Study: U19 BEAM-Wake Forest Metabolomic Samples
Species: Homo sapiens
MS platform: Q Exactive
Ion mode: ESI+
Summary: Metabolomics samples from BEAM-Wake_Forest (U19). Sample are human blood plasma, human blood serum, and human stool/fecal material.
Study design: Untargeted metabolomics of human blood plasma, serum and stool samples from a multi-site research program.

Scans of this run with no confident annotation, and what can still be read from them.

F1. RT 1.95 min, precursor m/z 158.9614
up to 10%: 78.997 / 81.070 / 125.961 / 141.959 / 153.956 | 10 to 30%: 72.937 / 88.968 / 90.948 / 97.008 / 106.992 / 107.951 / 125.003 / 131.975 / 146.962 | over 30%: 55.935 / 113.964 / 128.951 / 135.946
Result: Reads as inorganic or metal-containing ion.

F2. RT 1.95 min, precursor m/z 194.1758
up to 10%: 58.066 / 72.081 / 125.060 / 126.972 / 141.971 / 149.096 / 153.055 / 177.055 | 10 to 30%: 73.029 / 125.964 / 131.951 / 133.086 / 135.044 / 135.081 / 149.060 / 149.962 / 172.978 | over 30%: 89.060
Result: Unknown.

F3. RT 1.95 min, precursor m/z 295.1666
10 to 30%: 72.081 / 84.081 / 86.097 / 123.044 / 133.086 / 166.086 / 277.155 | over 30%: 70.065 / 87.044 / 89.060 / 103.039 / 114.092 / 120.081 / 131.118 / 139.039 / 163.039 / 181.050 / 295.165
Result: Ion C15H23N2O4+, likely [M+H]+ of C15H22N2O4; structure open.
Peak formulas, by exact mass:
295.165 = C15H23N2O4+ precursor
277.155 = C15H21N2O3+ loss of H2O
181.050 = C9H9O4+ loss of C6H14N2
166.086 = C9H12NO2+ loss of C6H11NO2
163.039 = C9H7O3+ loss of C6H16N2O
139.039 = C7H7O3+ loss of C8H16N2O
131.118 = C6H15N2O+ loss of C9H8O3
123.044 = C7H7O2+ loss of C8H16N2O2
120.081 = C8H10N+ loss of C7H13NO4
114.092 = C6H12NO+ loss of C9H11NO3
103.039 = C4H7O3+ loss of C11H16N2O
87.044 = C4H7O2+
86.097 = C5H12N+
84.081 = C5H10N+
72.081 = C4H10N+
70.065 = C4H8N+
Candidates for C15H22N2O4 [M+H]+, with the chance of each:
CC(=O)NCCCCNC(=O)CCc1ccc(O)c(O)c1 (in silico) (7%)
2-(6-aminohexanoylamino)-3-(4-hydroxyphenyl)propanoic acid, NCCCCCC(=O)NC(Cc1ccc(O)cc1)C(=O)O (4%)
CC(=O)NCCCCNC(Cc1ccc(O)cc1)C(=O)O (in silico) (3%)
not listed (86%)

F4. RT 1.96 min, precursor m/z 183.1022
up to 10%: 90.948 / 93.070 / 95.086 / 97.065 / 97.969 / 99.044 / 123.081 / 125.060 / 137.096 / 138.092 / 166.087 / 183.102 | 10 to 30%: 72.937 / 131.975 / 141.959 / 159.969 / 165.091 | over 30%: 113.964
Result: Reads as inorganic or metal-containing ion.

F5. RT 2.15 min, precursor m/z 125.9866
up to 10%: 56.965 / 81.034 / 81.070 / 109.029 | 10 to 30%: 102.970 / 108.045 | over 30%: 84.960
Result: Likely calcium adduct ion: CaC3H4NO2+.

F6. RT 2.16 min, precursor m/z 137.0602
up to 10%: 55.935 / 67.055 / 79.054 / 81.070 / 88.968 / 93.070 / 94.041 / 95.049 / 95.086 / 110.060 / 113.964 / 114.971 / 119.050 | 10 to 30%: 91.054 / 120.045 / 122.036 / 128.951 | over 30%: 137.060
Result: Composition C8H9O2+; not identified further.

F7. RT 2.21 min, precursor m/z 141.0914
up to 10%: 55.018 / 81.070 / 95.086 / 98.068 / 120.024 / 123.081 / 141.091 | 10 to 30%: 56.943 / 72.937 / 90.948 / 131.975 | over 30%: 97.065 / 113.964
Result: Composition C8H13O2+; not identified further. Some main peaks are unassigned, so the spectrum may be mixed.

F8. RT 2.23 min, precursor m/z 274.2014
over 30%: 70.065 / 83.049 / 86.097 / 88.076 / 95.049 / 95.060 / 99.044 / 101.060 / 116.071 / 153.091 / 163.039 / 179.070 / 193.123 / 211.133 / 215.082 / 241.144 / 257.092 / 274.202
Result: Ion formula probably C14H28NO4+. A better scan would help confirm this.

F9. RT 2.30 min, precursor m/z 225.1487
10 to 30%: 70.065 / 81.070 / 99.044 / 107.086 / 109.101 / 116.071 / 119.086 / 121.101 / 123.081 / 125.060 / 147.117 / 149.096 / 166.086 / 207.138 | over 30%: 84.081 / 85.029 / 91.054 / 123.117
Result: Neutral losses: H2O to 207.138. Low-mass fragments fit 149.096 C10H13O+, 147.117 C11H15+, 125.060 C7H9O2+, 123.117 C9H15+, 123.081 C8H11O+, 121.101 C9H13+, 119.086 C9H11+, 109.101 C8H13+, 107.086 C8H11+, 99.044 C5H7O2+, 91.054 C7H7+, 85.029 C4H5O2+, 81.070 C6H9+.

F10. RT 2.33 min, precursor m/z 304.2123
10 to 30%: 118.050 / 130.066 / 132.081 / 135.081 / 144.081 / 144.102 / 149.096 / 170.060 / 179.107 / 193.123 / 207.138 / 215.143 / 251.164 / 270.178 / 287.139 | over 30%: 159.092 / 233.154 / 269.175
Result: Ion formula probably C15H30NO5+.
Peak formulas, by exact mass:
269.175 = C15H25O4+ loss of H2O + NH3
251.164 = C15H23O3+ loss of 2 H2O + NH3
233.154 = C15H21O2+ loss of H9NO3
215.143 = C15H19O+ loss of H11NO4
207.138 = C13H19O2+ loss of C2H11NO3
193.123 = C12H17O2+ loss of C3H13NO3
149.096 = C10H13O+ loss of C5H17NO4
135.081 = C9H11O+ loss of C6H19NO4

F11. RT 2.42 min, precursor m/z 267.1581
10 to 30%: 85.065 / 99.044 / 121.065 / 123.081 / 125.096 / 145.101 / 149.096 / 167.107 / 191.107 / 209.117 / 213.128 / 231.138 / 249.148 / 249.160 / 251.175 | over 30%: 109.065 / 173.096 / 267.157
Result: Neutral losses: H2O to 249.148, 2 H2O to 231.138, 3 H2O to 213.128. Low-mass fragments fit 149.096 C10H13O+, 145.101 C11H13+, 125.096 C8H13O+, 123.081 C8H11O+, 121.065 C8H9O+, 109.065 C7H9O+, 99.044 C5H7O2+, 85.065 C5H9O+.

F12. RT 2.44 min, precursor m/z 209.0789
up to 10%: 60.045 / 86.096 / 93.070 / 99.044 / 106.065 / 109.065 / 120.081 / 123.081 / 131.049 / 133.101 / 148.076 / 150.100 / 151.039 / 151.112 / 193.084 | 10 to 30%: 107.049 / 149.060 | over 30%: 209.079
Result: Low-mass fragments fit 123.081 C8H11O+, 109.065 C7H9O+, 107.049 C7H7O+, 106.065 C7H8N+, 99.044 C5H7O2+, 93.070 C7H9+, 60.045 C2H6NO+.

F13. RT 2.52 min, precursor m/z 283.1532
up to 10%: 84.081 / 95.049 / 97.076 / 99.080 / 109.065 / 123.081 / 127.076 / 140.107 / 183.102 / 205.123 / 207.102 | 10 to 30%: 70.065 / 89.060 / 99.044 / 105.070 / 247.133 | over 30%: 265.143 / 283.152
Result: Neutral losses: H2O to 265.143, 2 H2O to 247.133. Low-mass fragments fit 140.107 C8H14NO+, 127.076 C7H11O2+, 123.081 C8H11O+, 109.065 C7H9O+, 105.070 C8H9+, 99.080 C6H11O+, 99.044 C5H7O2+, 97.076 C5H9N2+, 95.049 C6H7O+, 89.060 C4H9O2+, 84.081 C5H10N+, 70.065 C4H8N+.

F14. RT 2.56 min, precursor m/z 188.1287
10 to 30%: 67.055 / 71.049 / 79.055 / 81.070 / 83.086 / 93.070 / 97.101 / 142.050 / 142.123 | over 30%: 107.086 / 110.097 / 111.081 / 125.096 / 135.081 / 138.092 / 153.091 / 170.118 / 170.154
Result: Composition C9H18NO3+; not identified further. A better scan would help confirm this.
Peak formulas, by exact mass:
170.118 = C9H16NO2+ loss of H2O
153.091 = C9H13O2+ loss of H2O + NH3
135.081 = C9H11O+ loss of 2 H2O + NH3
125.096 = C8H13O+ loss of CH5NO2
111.081 = C7H11O+ loss of C2H7NO2
107.086 = C8H11+ loss of CH7NO3
97.101 = C7H13+ loss of C2H5NO3
93.070 = C7H9+ loss of C2H9NO3
83.086 = C6H11+ loss of C3H7NO3
81.070 = C6H9+ loss of C3H9NO3
79.055 = C6H7+ loss of C3H11NO3
71.049 = C4H7O+ loss of C5H11NO2
67.055 = C5H7+ loss of C4H11NO3

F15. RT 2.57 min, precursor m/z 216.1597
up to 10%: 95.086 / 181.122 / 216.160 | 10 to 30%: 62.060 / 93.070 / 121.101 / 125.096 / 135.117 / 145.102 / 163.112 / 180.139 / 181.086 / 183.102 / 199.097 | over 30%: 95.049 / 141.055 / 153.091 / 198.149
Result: Ion C11H22NO3+, likely [M+H]+ of C11H21NO3; structure open.
Peak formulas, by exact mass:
216.160 = C11H22NO3+ precursor
198.149 = C11H20NO2+ loss of H2O
181.122 = C11H17O2+ loss of H2O + NH3
180.139 = C11H18NO+ loss of 2 H2O
163.112 = C11H15O+ loss of 2 H2O + NH3
153.091 = C9H13O2+ loss of C2H9NO
145.102 = C11H13+ loss of H9NO3
135.117 = C10H15+ loss of CH7NO3
125.096 = C8H13O+ loss of C3H9NO2
121.101 = C9H13+ loss of C2H9NO3
95.086 = C7H11+ loss of C4H11NO3
95.049 = C6H7O+ loss of C5H15NO2
93.070 = C7H9+ loss of C4H13NO3
62.060 = C2H8NO+ loss of C9H14O2
